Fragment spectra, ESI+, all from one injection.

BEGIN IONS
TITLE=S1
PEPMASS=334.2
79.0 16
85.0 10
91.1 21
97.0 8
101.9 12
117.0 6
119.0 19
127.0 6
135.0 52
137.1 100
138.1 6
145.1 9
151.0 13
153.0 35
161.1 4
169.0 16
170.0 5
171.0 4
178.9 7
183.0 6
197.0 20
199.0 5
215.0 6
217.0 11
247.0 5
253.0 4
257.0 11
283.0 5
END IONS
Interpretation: Tentative composition C14H24NO8+. Eluted at 1.7 min.

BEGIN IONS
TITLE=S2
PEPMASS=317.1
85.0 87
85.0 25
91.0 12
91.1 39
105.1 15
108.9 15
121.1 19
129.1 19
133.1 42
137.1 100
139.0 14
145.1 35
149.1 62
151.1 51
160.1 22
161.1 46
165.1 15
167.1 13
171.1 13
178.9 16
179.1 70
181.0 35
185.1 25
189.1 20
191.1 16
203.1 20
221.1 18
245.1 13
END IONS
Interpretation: C14H21O8+; most likely C14H20O8 as [M+H]+. No structure assigned. Eluted at 1.7 min.

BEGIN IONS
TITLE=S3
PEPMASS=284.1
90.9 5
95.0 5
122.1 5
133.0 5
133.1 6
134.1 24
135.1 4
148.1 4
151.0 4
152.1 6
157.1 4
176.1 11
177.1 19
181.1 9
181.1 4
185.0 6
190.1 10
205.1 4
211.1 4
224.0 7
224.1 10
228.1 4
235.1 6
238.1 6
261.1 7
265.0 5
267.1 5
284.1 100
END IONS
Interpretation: Ion formula C17H18NO3+; adduct and structure open. Eluted at 2.3 min.

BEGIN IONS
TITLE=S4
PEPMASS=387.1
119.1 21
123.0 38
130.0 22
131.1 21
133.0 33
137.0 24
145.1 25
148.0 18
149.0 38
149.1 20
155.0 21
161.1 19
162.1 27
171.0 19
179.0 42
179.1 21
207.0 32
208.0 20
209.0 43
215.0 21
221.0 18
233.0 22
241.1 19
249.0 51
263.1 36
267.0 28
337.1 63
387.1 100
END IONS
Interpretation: [M+H]+ of C20H18O8; a weak lead is Cleomiscosin A, COc1cc(C2Oc3c(OC)cc4ccc(=O)oc4c3OC2CO)ccc1O or something close to it. Eluted at 2.7 min.
Ranked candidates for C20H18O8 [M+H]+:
- Cleomiscosin B, COc1cc(C2Oc3c(c(OC)cc4ccc(=O)oc34)OC2CO)ccc1O (0.30)
- Cleomiscosin A, COc1cc(C2Oc3c(OC)cc4ccc(=O)oc4c3OC2CO)ccc1O (0.17)
- COc1ccc(C2Oc3c(OC)cc4ccc(=O)oc4c3OC2CO)cc1O (0.06)
- not listed (0.47)

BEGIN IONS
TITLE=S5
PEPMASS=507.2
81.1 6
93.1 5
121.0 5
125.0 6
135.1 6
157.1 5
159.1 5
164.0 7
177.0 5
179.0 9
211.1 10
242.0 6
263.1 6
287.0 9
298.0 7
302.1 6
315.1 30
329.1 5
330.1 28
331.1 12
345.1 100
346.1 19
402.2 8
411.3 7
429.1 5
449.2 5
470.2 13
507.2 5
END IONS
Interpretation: Tentative composition C24H27O12+. Eluted at 2.7 min.

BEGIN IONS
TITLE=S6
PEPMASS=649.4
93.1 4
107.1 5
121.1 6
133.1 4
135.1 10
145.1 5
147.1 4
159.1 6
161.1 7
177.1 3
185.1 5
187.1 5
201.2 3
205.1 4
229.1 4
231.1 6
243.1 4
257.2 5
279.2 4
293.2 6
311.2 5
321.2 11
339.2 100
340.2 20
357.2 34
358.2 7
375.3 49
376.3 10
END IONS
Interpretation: Tentative composition C35H53O11+. Eluted at 2.7 min.

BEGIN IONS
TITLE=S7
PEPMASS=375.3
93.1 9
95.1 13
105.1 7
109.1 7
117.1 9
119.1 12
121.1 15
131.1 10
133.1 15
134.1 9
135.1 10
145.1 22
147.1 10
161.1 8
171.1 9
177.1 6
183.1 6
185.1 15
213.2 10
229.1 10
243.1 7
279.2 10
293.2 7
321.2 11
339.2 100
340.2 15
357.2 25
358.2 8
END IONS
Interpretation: [M+H]+ of C23H34O4; a weak lead is Digitoxigenin, CC12CCC(O)CC1CCC1C2CCC2(C)C(C3=CC(=O)OC3)CCC12O or something close to it. Class: Steroids and steroid derivatives. Eluted at 2.7 min.
Ranked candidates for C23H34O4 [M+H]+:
- Digitoxigenin, CC12CCC(O)CC1CCC1C2CCC2(C)C(C3=CC(=O)OC3)CCC12O (0.17)
- CC12CCC(O)CC1CCC1C2CCC2(C)C1CCC2(O)C1=CC(=O)OC1 (0.04)
- not listed (0.79)

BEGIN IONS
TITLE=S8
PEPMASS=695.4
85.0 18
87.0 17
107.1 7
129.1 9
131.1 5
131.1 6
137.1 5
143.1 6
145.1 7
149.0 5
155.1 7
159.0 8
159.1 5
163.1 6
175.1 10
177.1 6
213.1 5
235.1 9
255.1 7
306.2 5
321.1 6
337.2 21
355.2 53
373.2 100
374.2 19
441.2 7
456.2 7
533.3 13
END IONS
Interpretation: C36H55O13+; most likely C36H54O13 as [M+H]+. No structure assigned. Eluted at 2.8 min.
Ranked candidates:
- COC1C(O)C(OC2CCC3(C)C(CCC45CCC(C6=CC(=O)OC6)C(C)(CCC43)C5=O)C2)OC(C)C1OC1OC(CO)C(O)C(O)C1O as [M+H]+ (0.10)
- digitalin, COC1C(O)C(OC2CCC3(C)C(CCC4C3CCC3(C)C(C5=CC(=O)OC5)C(O)CC43O)C2)OC(C)C1OC1OC(CO)C(O)C(O)C1O as [M+H-H2O]+ (0.09)
- COC1C(O)C(OC2CCC3(C)C(CCC4C3CCC3(C)C(C5=CC(=O)OC5)=CCC43O)C2)OC(C)C1OC1OC(CO)C(O)C(O)C1O as [M+H]+ (0.08)
- not listed (0.73)

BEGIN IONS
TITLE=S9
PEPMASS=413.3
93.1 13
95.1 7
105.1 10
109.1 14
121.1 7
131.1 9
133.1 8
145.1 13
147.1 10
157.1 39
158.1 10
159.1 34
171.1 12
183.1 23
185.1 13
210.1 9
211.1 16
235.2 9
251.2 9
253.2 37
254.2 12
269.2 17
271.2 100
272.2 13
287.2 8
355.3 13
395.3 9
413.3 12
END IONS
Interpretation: Tentative composition C27H41O3+. Class: Steroids and steroid derivatives. Eluted at 4.0 min.
Ranked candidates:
- C=C1CCC2(OC1)OC1CC3C4CC=C5CCCC(O)C5(C)C4CCC3(C)C1C2C as [M+H]+ (0.05)
- 1beta-Hydroxycrabbogenin, C=C1CCC2(OC1)OC1CC3C4CCC5CC(O)CC(O)C5(C)C4CCC3(C)C1C2C as [M+H-H2O]+ (0.04)
- Episceptrumgenin, C=C1CCC2(OC1)OC1CC3C4CC=C5CC(O)CCC5(C)C4CCC3(C)C1C2C as [M+H]+ (0.04)
- not listed (0.87)

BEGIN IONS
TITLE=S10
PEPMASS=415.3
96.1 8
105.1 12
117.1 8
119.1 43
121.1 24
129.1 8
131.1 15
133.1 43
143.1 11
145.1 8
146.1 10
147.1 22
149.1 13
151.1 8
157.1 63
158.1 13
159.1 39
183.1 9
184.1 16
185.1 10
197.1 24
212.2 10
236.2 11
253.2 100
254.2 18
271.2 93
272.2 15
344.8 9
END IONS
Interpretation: Likely diosgenin, CC1CCC2(OC1)OC1CC3C4CC=C5CC(O)CCC5(C)C4CCC3(C)C1C2C or a close isomer (C27H42O3, [M+H]+). Eluted at 4.7 min.
Ranked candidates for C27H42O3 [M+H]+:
- diosgenin, CC1CCC2(OC1)OC1CC3C4CC=C5CC(O)CCC5(C)C4CCC3(C)C1C2C (0.40)
- CC1CCC2(OC1)OC1CC3C4CC(O)C5CC=CCC5(C)C4CCC3(C)C1C2C (0.07)
- Pseudodiosgenin, CC1=C(CCC(C)CO)OC2CC3C4CC=C5CC(O)CCC5(C)C4CCC3(C)C12 (0.04)
- not listed (0.49)

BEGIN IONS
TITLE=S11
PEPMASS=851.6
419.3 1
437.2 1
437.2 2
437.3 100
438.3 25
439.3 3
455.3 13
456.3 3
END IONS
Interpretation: Tentative composition C54H84NaO6+. Eluted at 4.9 min.

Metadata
Mass spectrometer: Maxis II HD Bruker q-TOF
Run details: run type: standard
Title: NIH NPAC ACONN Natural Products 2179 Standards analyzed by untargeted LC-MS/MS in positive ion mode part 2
